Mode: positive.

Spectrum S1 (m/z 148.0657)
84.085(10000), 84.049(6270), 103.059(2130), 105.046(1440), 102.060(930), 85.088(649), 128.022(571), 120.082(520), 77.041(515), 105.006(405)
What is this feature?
Neutral losses: CH2O2 + H2O to 84.049. No formula scored well. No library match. Retention 0.8 min.

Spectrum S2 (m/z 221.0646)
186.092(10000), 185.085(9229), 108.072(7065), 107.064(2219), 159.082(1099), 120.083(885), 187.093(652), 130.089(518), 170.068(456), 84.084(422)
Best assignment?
Ion formula probably C9H15Cl2N2+. Estimated probability 0.75. Retention 2.5 min.

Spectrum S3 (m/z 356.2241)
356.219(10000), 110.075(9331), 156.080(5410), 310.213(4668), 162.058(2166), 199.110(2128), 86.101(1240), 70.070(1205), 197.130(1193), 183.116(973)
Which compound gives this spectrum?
No formula scored well. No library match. Retention 3.0 min.

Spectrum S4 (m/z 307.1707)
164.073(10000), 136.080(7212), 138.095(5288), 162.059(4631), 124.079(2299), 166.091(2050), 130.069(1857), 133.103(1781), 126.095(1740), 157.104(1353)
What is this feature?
No formula scored well. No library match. Retention 3.8 min.

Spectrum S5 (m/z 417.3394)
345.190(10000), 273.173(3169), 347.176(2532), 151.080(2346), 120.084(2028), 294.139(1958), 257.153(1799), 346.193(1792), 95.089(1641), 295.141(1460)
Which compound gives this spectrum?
Ion formula probably C27H45O3+. Much of the strong signal is not assigned to this ion. Retention 4.5 min.

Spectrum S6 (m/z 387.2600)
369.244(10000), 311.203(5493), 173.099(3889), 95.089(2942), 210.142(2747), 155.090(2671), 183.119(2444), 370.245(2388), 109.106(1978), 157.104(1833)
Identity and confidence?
No formula scored well. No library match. Retention 5.6 min.

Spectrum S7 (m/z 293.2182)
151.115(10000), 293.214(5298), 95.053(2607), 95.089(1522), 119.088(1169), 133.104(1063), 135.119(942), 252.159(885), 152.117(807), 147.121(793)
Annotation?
No formula scored well. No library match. Retention 6.4 min.

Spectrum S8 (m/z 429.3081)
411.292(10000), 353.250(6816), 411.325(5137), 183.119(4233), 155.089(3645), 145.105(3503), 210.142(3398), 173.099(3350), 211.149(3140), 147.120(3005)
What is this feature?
No formula scored well. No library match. Retention 6.6 min.

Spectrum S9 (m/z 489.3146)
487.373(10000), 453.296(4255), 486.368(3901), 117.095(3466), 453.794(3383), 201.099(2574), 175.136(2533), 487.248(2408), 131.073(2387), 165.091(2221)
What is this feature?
Neutral losses: 2 H2O to 453.296. No formula scored well. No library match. Retention 6.9 min.

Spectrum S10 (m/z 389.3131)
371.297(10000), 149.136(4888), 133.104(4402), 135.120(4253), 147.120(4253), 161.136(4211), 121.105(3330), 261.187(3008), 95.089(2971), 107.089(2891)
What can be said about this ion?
No formula scored well. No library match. Retention 7.1 min.

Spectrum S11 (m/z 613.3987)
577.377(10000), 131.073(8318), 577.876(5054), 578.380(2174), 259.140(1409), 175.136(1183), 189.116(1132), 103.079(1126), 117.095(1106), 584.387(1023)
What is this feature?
Neutral losses: 2 H2O to 577.377. No formula scored well. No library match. Retention 7.3 min.

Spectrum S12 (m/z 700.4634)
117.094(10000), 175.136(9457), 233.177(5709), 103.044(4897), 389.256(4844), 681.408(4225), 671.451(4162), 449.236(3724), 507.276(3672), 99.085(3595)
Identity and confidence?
No formula scored well. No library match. Retention 8.0 min.

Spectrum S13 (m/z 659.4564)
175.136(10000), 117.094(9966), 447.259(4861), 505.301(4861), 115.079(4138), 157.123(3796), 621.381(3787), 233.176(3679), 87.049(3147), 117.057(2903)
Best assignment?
No formula scored well. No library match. Retention 8.5 min.

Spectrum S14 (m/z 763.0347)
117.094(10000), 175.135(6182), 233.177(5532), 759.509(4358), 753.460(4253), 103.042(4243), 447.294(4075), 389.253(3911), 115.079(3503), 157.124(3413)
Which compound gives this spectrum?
Small ions: 157.124 C9H17O2+. No formula scored well. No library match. Retention 8.6 min.

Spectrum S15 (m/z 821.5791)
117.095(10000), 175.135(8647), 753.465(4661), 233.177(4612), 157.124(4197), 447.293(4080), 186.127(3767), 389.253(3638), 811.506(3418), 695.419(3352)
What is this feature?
No formula scored well. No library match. Retention 8.9 min.

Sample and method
Organism: Mus musculus
Acquired on: impact
This injection: material: feces; time: day 17 post-infection; infection phase: post; extract: 50% methanol; latitude and longitude as deposited: 32.84 N, 117.26 W; health: healthy; treatment: uninfected control; method: LC-MS C18 positive ESI, maXis Impact
Keywords: Chagas, fecal, Trypanosoma cruzi
MassIVE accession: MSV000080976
